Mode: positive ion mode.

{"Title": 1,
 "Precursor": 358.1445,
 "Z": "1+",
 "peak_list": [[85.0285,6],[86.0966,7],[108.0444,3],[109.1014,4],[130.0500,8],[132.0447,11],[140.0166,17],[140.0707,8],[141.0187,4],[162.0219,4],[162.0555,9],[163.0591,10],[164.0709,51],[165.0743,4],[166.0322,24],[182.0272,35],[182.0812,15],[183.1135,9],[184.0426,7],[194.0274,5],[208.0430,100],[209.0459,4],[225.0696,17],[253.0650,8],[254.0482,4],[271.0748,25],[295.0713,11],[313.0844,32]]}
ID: Ion formula probably C15H24N3O5S+. Class: Carboxylic acids and derivatives. (p = 0.70). RT = 1.1 min.
Chance of each structure for C15H20N2O5S [M+NH4]+: CCOC(=O)C(CSc1cc(NC(C)=O)ccc1O)NC(C)=O (in silico) 11% | something else 89%
Annotated peaks: 85.0285 C4H5O2+ | 86.0966 C5H12N+ | 130.0500 C5H8NO3+ | 132.0447 C8H6NO+ | 140.0166 C6H6NOS+ | 140.0707 C7H10NO2+ | 162.0219 C5H8NO3S+ (C10H16N2O2 lost) | 162.0555 C9H8NO2+ (C6H16N2O3S lost) | 164.0709 C9H10NO2+ (C6H14N2O3S lost) | 166.0322 C8H8NOS+ (C7H16N2O4 lost) | 182.0272 C8H8NO2S+ (C7H16N2O3 lost) | 182.0812 C9H12NO3+ (C6H12N2O2S lost) | 183.1135 C9H15N2O2+ (C6H9NO3S lost) | 184.0426 C8H10NO2S+ (C7H14N2O3 lost) | 194.0274 C9H8NO2S+ (C6H16N2O3 lost) | 208.0430 C10H10NO2S+ (C5H14N2O3 lost) | 225.0696 C10H13N2O2S+ (C5H11NO3 lost) | 253.0650 C11H13N2O3S+ (C4H11NO2 lost) | 271.0748 C11H15N2O4S+ (C4H9NO lost) | 313.0844 C13H17N2O5S+ (C2H7N lost)

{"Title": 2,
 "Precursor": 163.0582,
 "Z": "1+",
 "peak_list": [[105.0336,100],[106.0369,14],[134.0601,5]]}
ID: Composition C9H8NO2+; not identified further. What was isolated is the M+1 isotope of that ion. (p = 0.97). RT = 1.4 min

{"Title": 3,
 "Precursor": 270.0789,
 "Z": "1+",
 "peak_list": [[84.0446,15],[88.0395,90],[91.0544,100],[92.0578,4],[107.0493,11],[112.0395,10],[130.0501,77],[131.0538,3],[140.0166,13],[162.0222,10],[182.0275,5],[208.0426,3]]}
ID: C12H16NO4S+; most likely C12H15NO4S as [M+H]+. No structure assigned. (p = 0.74). RT = 1.6 min.
Chance of each structure for C12H15NO4S [M+H]+: 2-acetamido-3-benzylsulfinylpropanoic acid, CC(=O)NC(C[S+]([O-])Cc1ccccc1)C(=O)O 34% | something else 66%
Annotated peaks: 84.0446 C4H6NO+ (C8H10O3S lost) | 88.0395 C3H6NO2+ (C9H10O2S lost) | 91.0544 C7H7+ (C5H9NO4S lost) | 107.0493 C7H7O+ (C5H9NO3S lost) | 112.0395 C5H6NO2+ (C7H10O2S lost) | 130.0501 C5H8NO3+ (C7H8OS lost) | 140.0166 C6H6NOS+ (C6H10O3 lost) | 162.0222 C5H8NO3S+ (C7H8O lost) | 182.0275 C8H8NO2S+ (C4H8O2 lost)

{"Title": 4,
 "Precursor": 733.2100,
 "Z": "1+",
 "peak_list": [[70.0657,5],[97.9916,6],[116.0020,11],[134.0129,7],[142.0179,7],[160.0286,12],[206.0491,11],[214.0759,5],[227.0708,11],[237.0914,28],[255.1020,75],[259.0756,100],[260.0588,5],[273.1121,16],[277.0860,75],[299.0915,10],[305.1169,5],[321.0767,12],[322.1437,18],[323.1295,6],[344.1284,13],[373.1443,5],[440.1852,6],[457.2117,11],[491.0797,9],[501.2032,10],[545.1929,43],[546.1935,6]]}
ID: Not annotated. RT = 1.8 min

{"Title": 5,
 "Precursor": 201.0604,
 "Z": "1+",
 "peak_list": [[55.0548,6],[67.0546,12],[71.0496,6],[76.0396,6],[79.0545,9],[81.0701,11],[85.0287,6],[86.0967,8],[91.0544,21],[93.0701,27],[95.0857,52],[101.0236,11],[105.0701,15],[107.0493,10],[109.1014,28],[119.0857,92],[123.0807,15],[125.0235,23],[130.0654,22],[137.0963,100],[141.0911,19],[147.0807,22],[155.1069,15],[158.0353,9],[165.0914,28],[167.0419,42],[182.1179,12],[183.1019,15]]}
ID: Fragments with one fitting formula: 130.0654 C9H8N+, 76.0396 C2H6NO2+, 55.0548 C4H7+. Commonly read as 130.0654 (indole methylene), though other structures fit. RT = 2.0 min

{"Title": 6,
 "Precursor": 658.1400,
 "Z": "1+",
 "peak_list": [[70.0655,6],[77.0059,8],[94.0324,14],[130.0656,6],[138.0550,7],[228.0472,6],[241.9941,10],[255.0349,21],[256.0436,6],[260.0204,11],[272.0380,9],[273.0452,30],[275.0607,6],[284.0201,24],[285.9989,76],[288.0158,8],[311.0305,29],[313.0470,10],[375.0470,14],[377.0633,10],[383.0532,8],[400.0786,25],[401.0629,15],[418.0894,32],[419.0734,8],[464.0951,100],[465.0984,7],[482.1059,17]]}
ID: Precursor loses C6H8O6 to 482.1059. Fragments with one fitting formula: 130.0656 C9H8N+, 70.0655 C4H8N+. RT = 2.1 min

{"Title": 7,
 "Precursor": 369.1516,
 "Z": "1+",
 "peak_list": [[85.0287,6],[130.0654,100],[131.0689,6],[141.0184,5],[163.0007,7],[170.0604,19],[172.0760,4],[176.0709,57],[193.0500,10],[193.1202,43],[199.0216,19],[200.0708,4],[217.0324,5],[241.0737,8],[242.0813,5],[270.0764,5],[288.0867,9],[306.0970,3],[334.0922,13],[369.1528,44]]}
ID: C16H26NaO8+; most likely C16H26O8 as [M+Na]+. No structure assigned. Much of the strong signal is not assigned to this ion. RT = 2.1 min

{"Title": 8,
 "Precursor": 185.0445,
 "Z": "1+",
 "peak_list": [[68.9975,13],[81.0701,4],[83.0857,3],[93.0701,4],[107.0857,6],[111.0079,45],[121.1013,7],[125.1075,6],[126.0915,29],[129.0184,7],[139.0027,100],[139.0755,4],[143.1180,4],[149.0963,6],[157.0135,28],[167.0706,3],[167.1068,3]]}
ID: C8H9O5+; most likely C8H8O5 as [M+H]+. No structure assigned. (p = 0.73). RT = 2.2 min.
Annotated peaks: 68.9975 C3HO2+ (C5H8O3 lost) | 111.0079 C5H3O3+ (C3H6O2 lost) | 129.0184 C5H5O4+ (C3H4O lost) | 157.0135 C6H5O5+ (C2H4 lost)

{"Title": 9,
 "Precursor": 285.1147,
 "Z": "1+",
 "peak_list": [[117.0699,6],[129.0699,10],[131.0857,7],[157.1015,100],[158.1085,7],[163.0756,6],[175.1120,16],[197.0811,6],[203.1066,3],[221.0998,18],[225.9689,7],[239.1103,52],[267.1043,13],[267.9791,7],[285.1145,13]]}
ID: C14H21O4S+; most likely C14H20O4S as [M+H]+. No structure assigned. (p = 0.82). RT = 2.4 min.
Annotated peaks: 117.0699 C9H9+ (C5H12O4S lost) | 129.0699 C10H9+ (C4H12O4S lost) | 131.0857 C10H11+ (C4H10O4S lost) | 157.1015 C12H13+ (C2H8O4S lost) | 163.0756 C10H11O2+ (C4H10O2S lost) | 175.1120 C12H15O+ (C2H6O3S lost) | 197.0811 C10H13O4+ (C4H8S lost) | 221.0998 C13H17OS+ (CH2O2 + H2O lost) | 239.1103 C13H19O2S+ (CH2O2 lost) | 267.1043 C14H19O3S+ (H2O lost) | 285.1145 C14H21O4S+ (precursor)

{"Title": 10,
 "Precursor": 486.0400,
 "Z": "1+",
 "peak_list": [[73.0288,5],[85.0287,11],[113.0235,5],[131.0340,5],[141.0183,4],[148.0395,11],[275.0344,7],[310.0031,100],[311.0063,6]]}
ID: Fragments with one fitting formula: 113.0235 C5H5O3+, 85.0287 C4H5O2+. RT = 2.4 min

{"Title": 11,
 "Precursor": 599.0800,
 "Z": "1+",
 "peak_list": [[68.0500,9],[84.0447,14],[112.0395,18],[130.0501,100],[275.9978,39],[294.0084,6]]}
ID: Fragments with one fitting formula: 130.0501 C5H8NO3+, 112.0395 C5H6NO2+, 84.0447 C4H6NO+, 68.0500 C4H6N+. Ranked ion formulas (unconfirmed): C27H23N2O10S2+ (score 0.08, explains 100%). RT = 2.4 min

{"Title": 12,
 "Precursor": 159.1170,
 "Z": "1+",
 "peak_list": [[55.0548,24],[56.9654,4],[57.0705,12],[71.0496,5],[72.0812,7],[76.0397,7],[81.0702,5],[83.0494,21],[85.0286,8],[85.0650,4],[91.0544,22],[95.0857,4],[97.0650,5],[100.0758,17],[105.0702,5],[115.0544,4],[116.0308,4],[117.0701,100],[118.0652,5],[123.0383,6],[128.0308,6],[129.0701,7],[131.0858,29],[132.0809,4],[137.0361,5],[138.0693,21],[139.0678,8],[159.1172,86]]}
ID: Ion formula probably C12H15+. Possibly formed in the source. (p = 0.80). RT = 2.6 min.
Annotated peaks: 55.0548 C4H7+ (C8H8 lost) | 57.0705 C4H9+ (C8H6 lost) | 81.0702 C6H9+ (C6H6 lost) | 91.0544 C7H7+ (C5H8 lost) | 95.0857 C7H11+ (C5H4 lost) | 105.0702 C8H9+ (C4H6 lost) | 115.0544 C9H7+ (C3H8 lost) | 117.0701 C9H9+ (C3H6 lost) | 129.0701 C10H9+ (C2H6 lost) | 131.0858 C10H11+ (C2H4 lost) | 159.1172 C12H15+ (precursor)

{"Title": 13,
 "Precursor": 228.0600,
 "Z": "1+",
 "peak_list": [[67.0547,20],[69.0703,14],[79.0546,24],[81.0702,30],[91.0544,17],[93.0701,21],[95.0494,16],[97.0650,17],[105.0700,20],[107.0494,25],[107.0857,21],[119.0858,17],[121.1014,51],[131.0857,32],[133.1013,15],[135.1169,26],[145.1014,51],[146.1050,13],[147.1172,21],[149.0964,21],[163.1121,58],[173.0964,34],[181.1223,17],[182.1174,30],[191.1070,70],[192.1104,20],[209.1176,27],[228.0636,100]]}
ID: Not annotated. RT = 2.6 min

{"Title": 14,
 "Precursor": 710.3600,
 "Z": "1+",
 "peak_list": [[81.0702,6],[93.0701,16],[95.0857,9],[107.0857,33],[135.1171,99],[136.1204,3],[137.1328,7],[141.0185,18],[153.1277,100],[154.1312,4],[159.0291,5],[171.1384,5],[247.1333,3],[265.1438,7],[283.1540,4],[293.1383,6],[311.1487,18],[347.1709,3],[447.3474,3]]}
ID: C32H56NO16+; most likely C32H52O16 as [M+NH4]+. No structure assigned. (p = 0.77). RT = 2.7 min.
Annotated peaks: 81.0702 C6H9+ | 93.0701 C7H9+ | 95.0857 C7H11+ | 107.0857 C8H11+ | 135.1171 C10H15+ | 137.1328 C10H17+ | 141.0185 C6H5O4+ | 153.1277 C10H17O+ | 159.0291 C6H7O5+ | 171.1384 C10H19O2+ | 265.1438 C15H21O4+ | 283.1540 C15H23O5+ | 293.1383 C16H21O5+ | 311.1487 C16H23O6+

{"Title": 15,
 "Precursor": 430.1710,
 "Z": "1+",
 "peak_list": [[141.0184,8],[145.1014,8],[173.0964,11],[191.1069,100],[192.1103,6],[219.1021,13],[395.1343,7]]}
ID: [M+NH4]+ of C19H24O10; a weak lead is CC(Cc1ccc(C(C)C(=O)OC2OC(C(=O)O)C(O)C(O)C2O)cc1)C(=O)O or something close to it. (p = 0.50). RT = 2.7 min.
Chance of each structure for C19H24O10 [M+NH4]+: CC(Cc1ccc(C(C)C(=O)OC2OC(C(=O)O)C(O)C(O)C2O)cc1)C(=O)O 17% | something else 83%
Annotated peaks: 141.0184 C6H5O4+ | 145.1014 C11H13+ | 173.0964 C12H13O+ | 191.1069 C12H15O2+ | 219.1021 C13H15O3+ | 395.1343 C19H23O9+ (H2O + NH3 lost)

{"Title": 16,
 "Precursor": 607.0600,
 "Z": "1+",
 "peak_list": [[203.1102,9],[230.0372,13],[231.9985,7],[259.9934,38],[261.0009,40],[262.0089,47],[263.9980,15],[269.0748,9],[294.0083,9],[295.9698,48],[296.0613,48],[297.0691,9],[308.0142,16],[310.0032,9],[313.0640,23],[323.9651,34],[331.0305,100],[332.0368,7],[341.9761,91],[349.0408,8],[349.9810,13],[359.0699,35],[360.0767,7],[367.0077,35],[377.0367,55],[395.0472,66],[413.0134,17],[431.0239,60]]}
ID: No confident match or formula. RT = 2.8 min

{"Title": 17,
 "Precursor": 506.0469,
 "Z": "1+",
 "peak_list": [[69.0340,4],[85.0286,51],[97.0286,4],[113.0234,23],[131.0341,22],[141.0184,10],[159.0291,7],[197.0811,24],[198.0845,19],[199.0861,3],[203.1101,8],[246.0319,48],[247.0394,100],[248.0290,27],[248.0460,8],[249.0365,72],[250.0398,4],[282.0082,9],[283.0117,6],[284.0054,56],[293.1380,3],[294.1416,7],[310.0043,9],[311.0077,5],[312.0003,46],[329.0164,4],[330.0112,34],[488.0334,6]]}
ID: Fragments with one fitting formula: 113.0234 C5H5O3+, 85.0286 C4H5O2+. RT = 2.8 min

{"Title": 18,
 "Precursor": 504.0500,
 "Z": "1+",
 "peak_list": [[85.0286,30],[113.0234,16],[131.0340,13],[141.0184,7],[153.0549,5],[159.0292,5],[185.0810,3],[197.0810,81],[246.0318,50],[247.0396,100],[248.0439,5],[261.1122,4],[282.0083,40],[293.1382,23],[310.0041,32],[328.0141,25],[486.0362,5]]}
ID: Fragments with one fitting formula: 113.0234 C5H5O3+, 85.0286 C4H5O2+. RT = 2.8 min

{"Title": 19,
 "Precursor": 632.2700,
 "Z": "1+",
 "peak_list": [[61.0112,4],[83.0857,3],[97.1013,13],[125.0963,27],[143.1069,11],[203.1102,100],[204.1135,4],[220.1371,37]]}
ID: Fragments with one fitting formula: 143.1069 C8H15O2+, 125.0963 C8H13O+, 97.1013 C7H13+. RT = 2.8 min

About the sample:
Species: Homo sapiens
Instrument: Q Exactive
Run details: material: urine; extract: methanol; method: C18 positive ESI, Q Exactive; clinical group: healthy
Data set: Amerindians UrbanizationGradient
Keywords: feces, urine, skin, urban
